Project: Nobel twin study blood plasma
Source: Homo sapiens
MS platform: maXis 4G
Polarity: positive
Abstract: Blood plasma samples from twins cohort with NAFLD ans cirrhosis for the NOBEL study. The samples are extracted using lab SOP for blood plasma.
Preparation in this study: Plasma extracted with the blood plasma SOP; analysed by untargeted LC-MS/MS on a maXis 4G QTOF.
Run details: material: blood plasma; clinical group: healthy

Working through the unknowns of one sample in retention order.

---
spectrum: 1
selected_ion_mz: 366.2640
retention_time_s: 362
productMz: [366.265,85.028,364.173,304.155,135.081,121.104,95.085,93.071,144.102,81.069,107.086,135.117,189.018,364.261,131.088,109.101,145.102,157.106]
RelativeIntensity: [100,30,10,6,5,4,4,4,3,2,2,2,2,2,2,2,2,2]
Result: A weak lead: CAR 14:3, C21H35NO4, [M+H]+.

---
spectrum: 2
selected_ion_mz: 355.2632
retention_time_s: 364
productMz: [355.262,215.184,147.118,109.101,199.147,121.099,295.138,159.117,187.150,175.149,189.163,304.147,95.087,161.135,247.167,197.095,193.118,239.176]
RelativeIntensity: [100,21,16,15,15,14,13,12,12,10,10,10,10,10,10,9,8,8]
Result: Composition C24H35O2+; not identified further.

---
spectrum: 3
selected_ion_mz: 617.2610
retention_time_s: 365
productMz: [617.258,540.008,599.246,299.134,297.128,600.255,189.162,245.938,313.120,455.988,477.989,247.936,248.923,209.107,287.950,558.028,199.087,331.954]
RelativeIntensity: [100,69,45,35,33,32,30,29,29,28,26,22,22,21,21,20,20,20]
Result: Ion formula probably C33H37N4O8+. A better scan would help confirm this. Some main peaks are unassigned, so the spectrum may be mixed.

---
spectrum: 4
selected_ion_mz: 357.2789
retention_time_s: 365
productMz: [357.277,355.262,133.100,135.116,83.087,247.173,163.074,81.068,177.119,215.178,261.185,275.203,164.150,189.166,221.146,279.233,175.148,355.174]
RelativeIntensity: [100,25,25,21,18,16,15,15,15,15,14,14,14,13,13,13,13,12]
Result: Precursor loses C6H6 to 279.233. Composition C24H37O2+; not identified further.

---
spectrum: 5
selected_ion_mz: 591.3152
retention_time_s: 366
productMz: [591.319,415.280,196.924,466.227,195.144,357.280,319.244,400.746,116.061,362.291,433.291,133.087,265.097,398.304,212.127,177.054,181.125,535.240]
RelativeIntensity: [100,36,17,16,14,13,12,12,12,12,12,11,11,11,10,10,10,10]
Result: No confident match or formula.

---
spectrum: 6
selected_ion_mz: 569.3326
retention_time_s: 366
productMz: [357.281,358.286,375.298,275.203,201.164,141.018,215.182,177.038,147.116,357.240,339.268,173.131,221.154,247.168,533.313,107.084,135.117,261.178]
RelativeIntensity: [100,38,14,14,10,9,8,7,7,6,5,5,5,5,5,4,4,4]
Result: Composition C30H49O10+; not identified further. A better scan would help confirm this.

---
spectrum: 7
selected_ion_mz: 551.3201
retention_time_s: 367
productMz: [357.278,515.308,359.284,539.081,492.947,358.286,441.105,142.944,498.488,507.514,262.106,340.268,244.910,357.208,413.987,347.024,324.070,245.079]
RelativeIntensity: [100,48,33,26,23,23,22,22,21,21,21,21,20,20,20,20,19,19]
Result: Composition C30H47O9+; not identified further. A better scan would help confirm this. Some main peaks are unassigned, so the spectrum may be mixed.

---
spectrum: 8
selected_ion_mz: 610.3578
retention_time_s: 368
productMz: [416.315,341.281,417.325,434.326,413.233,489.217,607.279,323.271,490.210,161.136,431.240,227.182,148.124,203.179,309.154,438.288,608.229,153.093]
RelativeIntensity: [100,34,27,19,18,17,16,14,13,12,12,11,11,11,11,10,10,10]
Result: Precursor loses C6H8O6 to 434.326. Likely formula C32H51NO10 ([M+H]+, ion C32H52NO10+). A better scan would help confirm this.
Candidates for C32H51NO10 [M+H]+, with the chance of each: 0.31 CC(CCC(=O)NCC(=O)O)C1CCC2C3CCC4CC(OC5OC(C(=O)O)C(O)C(O)C5O)CCC4(C)C3CCC12C; 0.69 other

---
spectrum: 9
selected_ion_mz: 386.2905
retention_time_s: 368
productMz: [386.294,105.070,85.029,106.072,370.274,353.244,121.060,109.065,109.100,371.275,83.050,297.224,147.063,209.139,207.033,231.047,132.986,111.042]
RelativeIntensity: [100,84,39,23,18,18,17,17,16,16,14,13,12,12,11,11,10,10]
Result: Low-mass fragments fit 109.065 C7H9O+, 105.070 C8H9+, 85.029 C4H5O2+.

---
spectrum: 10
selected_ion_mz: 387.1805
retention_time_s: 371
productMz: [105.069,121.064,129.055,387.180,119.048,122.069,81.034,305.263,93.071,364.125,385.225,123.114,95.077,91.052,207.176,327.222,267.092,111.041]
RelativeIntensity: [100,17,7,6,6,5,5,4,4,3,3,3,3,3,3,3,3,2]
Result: Composition C22H27O6+; not identified further. A better scan would help confirm this.

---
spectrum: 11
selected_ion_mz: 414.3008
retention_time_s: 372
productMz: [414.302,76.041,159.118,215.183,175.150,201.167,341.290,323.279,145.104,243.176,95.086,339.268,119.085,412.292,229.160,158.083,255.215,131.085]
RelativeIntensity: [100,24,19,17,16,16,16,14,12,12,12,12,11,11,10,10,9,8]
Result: Precursor loses C2H5NO2 to 339.268. Composition C26H40NO3+; not identified further. Possibly formed in the source.

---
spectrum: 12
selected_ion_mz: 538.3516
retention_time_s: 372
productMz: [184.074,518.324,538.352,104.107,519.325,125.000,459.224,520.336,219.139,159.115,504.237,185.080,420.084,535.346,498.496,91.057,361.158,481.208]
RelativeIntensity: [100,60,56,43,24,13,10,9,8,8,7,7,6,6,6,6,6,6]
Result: Likely formula C26H52NO8P ([M+H]+, ion C26H53NO8P+). Class: Glycerophospholipids.

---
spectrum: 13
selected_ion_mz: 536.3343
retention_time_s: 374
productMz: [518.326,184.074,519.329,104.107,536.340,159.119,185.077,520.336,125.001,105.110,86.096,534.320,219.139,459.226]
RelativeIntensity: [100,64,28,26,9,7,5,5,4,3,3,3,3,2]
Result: Likely formula C26H50NO8P ([M+H]+, ion C26H51NO8P+). Class: Glycerophospholipids.

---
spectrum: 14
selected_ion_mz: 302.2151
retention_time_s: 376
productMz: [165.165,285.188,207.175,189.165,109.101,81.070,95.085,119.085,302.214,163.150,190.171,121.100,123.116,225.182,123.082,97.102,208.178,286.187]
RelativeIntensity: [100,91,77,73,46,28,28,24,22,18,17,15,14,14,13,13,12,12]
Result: Precursor loses NH3 to 285.188. Composition C16H32NO2S+; not identified further.

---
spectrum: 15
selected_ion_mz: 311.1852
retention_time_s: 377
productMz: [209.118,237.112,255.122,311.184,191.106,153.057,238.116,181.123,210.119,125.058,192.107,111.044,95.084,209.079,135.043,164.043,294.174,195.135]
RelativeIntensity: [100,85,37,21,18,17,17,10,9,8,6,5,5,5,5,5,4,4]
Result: Precursor loses C4H8 to 255.122. Likely formula C17H26O5 ([M+H]+, ion C17H27O5+). A better scan would help confirm this.

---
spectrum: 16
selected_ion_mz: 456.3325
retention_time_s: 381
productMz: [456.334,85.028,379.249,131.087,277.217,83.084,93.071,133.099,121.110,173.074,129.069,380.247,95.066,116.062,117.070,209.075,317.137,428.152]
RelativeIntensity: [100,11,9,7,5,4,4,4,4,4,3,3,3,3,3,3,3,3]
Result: Ion formula probably C25H46NO6+.

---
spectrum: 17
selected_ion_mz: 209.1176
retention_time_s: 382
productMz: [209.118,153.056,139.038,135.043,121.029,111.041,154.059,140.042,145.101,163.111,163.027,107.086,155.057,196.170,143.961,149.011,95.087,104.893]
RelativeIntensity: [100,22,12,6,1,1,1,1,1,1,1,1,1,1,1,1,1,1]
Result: Composition C12H17O3+; not identified further. A better scan would help confirm this.

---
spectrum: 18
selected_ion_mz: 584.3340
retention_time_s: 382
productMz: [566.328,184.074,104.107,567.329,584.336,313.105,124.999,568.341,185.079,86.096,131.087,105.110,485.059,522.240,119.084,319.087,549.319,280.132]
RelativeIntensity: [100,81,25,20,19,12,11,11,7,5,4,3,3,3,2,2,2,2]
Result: Composition C30H51NO8P+; not identified further.

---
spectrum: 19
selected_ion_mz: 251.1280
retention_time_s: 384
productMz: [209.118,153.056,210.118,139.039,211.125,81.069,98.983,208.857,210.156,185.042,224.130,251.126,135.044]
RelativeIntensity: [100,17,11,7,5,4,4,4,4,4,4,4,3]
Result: Precursor loses C2H2O to 209.118. Likely formula C14H18O4 ([M+H]+, ion C14H19O4+). A better scan would help confirm this.

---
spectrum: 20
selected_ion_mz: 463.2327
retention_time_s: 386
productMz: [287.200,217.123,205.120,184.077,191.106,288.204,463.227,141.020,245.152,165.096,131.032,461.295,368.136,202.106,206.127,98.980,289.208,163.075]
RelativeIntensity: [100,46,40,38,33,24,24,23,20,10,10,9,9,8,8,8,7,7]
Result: Precursor loses C6H8O6 to 287.200.

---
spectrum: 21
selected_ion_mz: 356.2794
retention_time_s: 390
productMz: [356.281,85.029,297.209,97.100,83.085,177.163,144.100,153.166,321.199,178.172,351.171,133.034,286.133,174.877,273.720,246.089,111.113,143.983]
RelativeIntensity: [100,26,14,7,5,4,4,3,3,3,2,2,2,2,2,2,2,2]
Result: Ion formula probably C20H38NO4+. Class: Fatty Acyls.

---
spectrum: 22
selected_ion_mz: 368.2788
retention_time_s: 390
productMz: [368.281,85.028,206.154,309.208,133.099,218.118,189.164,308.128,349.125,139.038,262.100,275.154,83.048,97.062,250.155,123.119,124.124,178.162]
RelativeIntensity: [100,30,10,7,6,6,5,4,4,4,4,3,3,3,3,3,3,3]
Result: Composition C21H38NO4+; not identified further. A better scan would help confirm this.

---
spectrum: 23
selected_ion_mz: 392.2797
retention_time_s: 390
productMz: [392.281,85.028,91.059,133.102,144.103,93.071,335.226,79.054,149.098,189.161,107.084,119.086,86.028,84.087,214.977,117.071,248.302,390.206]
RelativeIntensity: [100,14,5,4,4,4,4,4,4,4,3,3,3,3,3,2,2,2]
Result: Ion formula probably C23H38NO4+.

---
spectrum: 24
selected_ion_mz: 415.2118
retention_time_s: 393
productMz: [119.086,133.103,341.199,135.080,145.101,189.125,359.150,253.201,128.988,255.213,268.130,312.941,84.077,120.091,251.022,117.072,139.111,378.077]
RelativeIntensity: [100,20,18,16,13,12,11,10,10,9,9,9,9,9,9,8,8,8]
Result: Precursor loses C4H8 to 359.150. Composition C24H31O6+; not identified further.
Candidates, with the chance of each: 0.26 Schizandrin, COc1cc2c(c(OC)c1OC)-c1c(cc(OC)c(OC)c1OC)CC(C)(O)C(C)C2 as [M+H-H2O]+; 0.10 Dimethyldibenzylidene sorbitol, Cc1ccc(C2OC3COC(c4ccc(C)c(C)c4)OC3C(C(O)CO)O2)cc1C as [M+H]+; 0.05 CCc1ccc(C2OC3COC(c4ccc(CC)cc4)OC3C(C(O)CO)O2)cc1 as [M+H]+; 0.59 other

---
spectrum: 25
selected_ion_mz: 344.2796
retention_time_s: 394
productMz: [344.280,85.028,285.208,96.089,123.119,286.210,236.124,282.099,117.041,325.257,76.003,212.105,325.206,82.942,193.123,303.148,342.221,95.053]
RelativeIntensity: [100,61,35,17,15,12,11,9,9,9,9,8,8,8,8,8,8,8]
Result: Composition C19H38NO4+; not identified further.
